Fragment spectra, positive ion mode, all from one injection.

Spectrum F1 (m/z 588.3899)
557.3480 28 C33H49O7+ (loss of CH5N)
515.3004 5 C30H43O7+ (loss of C4H11N)
501.2852 34 C29H41O7+ (loss of C5H13N)
483.2749 8
455.2796 4 C28H39O5+
445.2227 35 C25H33O7+
437.2692 8
427.2121 100
409.2014 8
399.2170 17 C24H31O5+
381.2067 24
371.1494 10
353.2098 3
353.1393 6
325.1439 21
297.1488 7 C19H21O3+
277.1802 19 C17H25O3+
269.0813 4
263.1645 10 C16H23O3+
249.1853 15 C16H25O2+
243.1383 8 C16H19O2+
221.1175 6 C13H17O3+
207.1018 14 C12H15O3+
193.1226 3
167.1069 54 C10H15O2+
151.0392 28 C8H7O3+
107.0856 5 C8H11+
99.0442 6 C5H7O2+
Annotation: Best ion formula, uncertain: C34H54NO7+. (p = 0.51). RT 10.8 min.

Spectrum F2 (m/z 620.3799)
585.3439 27 C34H49O8+ (loss of H2O + NH3)
571.3639 5
501.2837 9
483.2740 26
473.2918 6
471.3105 4
443.3184 16 C31H41NO+•
441.2639 4 C27H37O5+
427.2847 30 C27H39O4+
427.2154 15
425.3059 7 C28H41O3+
415.2496 5
399.2190 5
387.2527 21 C24H35O4+
371.2236 6
371.1509 4
361.2016 100 C21H29O5+
301.1794 8 C19H25O3+
263.1638 5 C16H23O3+
262.1935 10 C17H26O2+•
247.1685 4
233.1542 28 C15H21O2+
219.1745 28 C15H23O+
219.1547 4
163.1117 14 C11H15O+
115.0392 78 C5H7O3+
91.8934 4
87.0442 8 C4H7O2+
Annotation: Ion C34H54NO9+, likely [M+NH4]+ of C34H50O9; structure open. This scan alone may not settle the call. (p = 0.83). RT 10.9 min.

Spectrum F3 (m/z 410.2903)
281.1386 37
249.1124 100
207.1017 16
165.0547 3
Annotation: Ranked ion formulas (unconfirmed): C23H40NO5+ 0.18. RT 11.0 min.

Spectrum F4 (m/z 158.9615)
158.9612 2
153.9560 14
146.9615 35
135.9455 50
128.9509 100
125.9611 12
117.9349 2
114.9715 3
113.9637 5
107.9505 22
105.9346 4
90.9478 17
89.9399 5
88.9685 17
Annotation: Likely inorganic or metal-containing ion. (p = 0.80). RT 13.3 min.

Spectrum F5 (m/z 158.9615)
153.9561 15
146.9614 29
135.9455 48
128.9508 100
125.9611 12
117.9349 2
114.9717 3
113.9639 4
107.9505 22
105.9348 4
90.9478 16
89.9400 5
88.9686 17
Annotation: Likely inorganic or metal-containing ion. (p = 0.80). RT 13.4 min.

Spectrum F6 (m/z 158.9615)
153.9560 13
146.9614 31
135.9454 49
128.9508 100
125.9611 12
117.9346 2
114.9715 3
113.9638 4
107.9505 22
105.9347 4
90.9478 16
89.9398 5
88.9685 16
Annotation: Likely inorganic or metal-containing ion. (p = 0.80). RT 13.5 min.

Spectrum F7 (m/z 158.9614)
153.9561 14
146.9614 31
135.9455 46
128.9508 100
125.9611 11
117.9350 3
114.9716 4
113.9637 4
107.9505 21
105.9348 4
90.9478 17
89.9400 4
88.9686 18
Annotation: Likely inorganic or metal-containing ion. (p = 0.80). RT 13.6 min.

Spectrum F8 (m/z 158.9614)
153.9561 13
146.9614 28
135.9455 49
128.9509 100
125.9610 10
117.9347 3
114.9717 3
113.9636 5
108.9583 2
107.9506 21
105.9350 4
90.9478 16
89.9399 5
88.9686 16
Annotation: Likely inorganic or metal-containing ion. (p = 0.80). RT 13.8 min.

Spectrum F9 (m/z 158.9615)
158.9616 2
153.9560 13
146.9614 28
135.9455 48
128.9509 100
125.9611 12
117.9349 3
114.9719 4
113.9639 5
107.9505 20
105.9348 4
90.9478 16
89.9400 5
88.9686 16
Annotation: Likely inorganic or metal-containing ion. (p = 0.80). RT 13.9 min.

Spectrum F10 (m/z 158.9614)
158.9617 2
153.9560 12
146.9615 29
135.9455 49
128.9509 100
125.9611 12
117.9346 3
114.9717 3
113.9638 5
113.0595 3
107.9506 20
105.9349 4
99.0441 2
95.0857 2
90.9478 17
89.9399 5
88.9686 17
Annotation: Likely inorganic or metal-containing ion. (p = 0.80). RT 14.0 min.

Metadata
Source given for the study: Ocean Environmental Samples
Mass spectrometer: Q Exactive
Study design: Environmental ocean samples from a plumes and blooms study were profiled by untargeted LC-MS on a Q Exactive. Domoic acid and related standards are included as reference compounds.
Method: Q Exactive LC-MS
Title: 220420 PlumesBlooms EnvMetabOrbi
Keywords: Ocean
